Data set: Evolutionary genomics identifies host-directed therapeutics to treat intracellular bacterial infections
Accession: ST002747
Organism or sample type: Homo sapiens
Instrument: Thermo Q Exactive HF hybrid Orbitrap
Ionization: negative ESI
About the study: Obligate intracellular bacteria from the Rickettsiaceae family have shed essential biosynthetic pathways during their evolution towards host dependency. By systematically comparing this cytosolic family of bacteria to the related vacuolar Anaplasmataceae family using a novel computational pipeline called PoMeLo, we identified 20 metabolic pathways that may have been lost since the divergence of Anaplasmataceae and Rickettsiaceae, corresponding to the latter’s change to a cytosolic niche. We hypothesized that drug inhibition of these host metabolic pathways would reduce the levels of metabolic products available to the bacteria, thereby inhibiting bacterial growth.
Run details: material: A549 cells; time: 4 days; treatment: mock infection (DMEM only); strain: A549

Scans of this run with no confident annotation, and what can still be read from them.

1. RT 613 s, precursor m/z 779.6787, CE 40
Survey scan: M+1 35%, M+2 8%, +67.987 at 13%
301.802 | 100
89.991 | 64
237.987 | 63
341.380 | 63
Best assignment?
Tentative composition C48H91O7-. A better scan would help confirm this. Some main peaks are unassigned, so the spectrum may be mixed.

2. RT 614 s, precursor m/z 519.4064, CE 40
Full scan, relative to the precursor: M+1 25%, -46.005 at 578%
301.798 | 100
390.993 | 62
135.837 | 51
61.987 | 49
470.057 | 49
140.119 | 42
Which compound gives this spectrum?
Tentative composition C32H55O5-. A better scan would help confirm this. Some main peaks are unassigned, so the spectrum may be mixed.

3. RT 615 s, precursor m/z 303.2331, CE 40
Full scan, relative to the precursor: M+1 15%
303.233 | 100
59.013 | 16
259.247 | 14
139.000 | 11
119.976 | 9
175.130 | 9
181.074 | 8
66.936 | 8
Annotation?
Ion formula C20H31O2-; adduct and structure open. A better scan would help confirm this.

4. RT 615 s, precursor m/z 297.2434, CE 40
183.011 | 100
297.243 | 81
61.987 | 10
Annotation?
Tentative composition C18H33O3-. A better scan would help confirm this. The spectrum may be mixed.

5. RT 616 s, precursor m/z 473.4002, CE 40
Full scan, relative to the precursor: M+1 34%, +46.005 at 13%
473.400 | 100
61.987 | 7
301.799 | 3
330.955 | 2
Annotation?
Tentative composition C31H53O3-. A better scan would help confirm this.

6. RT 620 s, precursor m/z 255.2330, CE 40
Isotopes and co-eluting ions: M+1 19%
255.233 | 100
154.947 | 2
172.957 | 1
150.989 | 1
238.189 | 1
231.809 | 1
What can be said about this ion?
Tentative composition C16H31O2-. A better scan would help confirm this.

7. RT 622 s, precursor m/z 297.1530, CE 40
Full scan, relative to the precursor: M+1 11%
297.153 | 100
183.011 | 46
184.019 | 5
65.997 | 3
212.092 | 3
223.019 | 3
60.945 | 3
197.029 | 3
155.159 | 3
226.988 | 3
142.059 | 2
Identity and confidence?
Likely metal adduct ion.

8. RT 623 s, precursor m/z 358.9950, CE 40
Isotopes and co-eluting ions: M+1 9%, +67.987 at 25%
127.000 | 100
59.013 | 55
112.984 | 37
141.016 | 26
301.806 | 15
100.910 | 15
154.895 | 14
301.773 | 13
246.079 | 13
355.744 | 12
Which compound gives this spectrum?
Reads as salt cluster ion (C8H9O8F3Na3-).

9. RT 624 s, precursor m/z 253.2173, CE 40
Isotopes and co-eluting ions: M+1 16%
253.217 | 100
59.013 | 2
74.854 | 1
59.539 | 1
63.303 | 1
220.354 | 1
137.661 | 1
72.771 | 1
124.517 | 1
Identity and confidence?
Tentative composition C16H29O2-. A better scan would help confirm this.

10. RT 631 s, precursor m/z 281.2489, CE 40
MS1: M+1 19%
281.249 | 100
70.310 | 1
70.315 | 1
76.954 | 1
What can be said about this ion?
Tentative composition C18H33O2-. A better scan would help confirm this.

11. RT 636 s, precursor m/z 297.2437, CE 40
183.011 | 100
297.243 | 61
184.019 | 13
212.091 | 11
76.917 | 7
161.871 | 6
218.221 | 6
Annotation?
Ion formula C18H33O3-; adduct and structure open. A better scan would help confirm this. The spectrum may be mixed.

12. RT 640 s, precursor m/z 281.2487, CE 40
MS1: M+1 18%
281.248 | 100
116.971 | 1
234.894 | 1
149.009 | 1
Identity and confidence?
Tentative composition C18H33O2-. A better scan would help confirm this.

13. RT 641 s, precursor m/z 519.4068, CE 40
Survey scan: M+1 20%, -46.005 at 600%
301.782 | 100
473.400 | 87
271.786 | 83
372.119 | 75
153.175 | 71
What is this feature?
Tentative composition C32H55O5-. A better scan would help confirm this. Some main peaks are unassigned, so the spectrum may be mixed.

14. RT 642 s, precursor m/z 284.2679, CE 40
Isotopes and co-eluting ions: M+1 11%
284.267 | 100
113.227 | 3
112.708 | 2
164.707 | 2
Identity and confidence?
Ion formula C18H35O2-; adduct and structure open. What was isolated is the M+1 isotope of that ion.

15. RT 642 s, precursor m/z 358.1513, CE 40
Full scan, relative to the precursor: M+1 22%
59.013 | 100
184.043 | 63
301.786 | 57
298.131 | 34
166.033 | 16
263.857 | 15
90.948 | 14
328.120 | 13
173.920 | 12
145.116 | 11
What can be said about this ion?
Tentative composition C16H24NO8-. Some main peaks are unassigned, so the spectrum may be mixed.

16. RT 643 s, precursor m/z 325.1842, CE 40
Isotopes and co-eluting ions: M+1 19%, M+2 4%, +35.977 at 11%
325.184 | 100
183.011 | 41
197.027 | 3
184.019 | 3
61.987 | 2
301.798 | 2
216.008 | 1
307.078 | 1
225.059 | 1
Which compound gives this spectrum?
[M-H]- of C18H30O3S; a weak lead is 4-dodecan-6-ylbenzenesulfonic acid, CCCCCCC(CCCCC)c1ccc(S(=O)(=O)O)cc1 or something close to it. Class: Benzene and substituted derivatives.
Ranked candidates for C18H30O3S [M-H]-: 4-dodecan-3-ylbenzenesulfonic acid, CCCCCCCCCC(CC)c1ccc(S(=O)(=O)O)cc1, p=30%; 4-dodecan-2-ylbenzenesulfonic acid, CCCCCCCCCCC(C)c1ccc(S(=O)(=O)O)cc1, p=9%; 4-dodecan-6-ylbenzenesulfonic acid, CCCCCCC(CCCCC)c1ccc(S(=O)(=O)O)cc1, p=3%; 4-(4,6,8-trimethylnonan-3-yl)benzenesulfonic acid, CCC(c1ccc(S(=O)(=O)O)cc1)C(C)CC(C)CC(C)C, p=3%; other, p=55%
Assigned peaks: m/z 183.011 C8H7O3S-; m/z 197.027 C9H9O3S-; m/z 325.184 precursor

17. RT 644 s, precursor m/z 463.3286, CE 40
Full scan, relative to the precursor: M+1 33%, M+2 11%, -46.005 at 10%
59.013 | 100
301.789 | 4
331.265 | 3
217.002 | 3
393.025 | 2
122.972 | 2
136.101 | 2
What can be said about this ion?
Tentative composition C24H47O8-.

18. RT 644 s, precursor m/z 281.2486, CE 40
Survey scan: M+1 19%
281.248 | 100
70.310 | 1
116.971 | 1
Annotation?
Tentative composition C18H33O2-. A better scan would help confirm this.

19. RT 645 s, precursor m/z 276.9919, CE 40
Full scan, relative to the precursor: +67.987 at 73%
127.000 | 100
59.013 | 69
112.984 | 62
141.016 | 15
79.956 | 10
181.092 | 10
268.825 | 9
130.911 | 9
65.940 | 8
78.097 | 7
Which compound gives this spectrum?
Reads as magnesium adduct ion (MgC15H6O2Cl-).

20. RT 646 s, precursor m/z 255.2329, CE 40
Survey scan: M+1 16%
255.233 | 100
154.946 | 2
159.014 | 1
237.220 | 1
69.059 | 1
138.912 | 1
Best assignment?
Tentative composition C16H31O2-. A better scan would help confirm this.

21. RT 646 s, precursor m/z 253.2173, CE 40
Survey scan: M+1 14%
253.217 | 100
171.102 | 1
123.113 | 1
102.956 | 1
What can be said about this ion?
Tentative composition C16H29O2-. A better scan would help confirm this.

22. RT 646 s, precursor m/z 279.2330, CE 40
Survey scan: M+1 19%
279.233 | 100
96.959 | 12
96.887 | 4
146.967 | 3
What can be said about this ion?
Tentative composition C18H31O2-. A better scan would help confirm this.

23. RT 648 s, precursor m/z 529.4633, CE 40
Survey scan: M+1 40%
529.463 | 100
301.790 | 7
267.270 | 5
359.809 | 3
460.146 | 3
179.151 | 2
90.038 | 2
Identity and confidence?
Tentative composition C35H61O3-. A better scan would help confirm this.

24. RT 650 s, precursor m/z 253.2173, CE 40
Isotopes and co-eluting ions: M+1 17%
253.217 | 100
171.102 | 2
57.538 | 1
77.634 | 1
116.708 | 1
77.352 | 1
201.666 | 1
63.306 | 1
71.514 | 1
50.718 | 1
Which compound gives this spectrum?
Tentative composition C16H29O2-. A better scan would help confirm this.

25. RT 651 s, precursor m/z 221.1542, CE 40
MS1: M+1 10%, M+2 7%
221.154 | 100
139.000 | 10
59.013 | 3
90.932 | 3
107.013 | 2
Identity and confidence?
Tentative composition C14H21O2-. May be an in-source fragment.
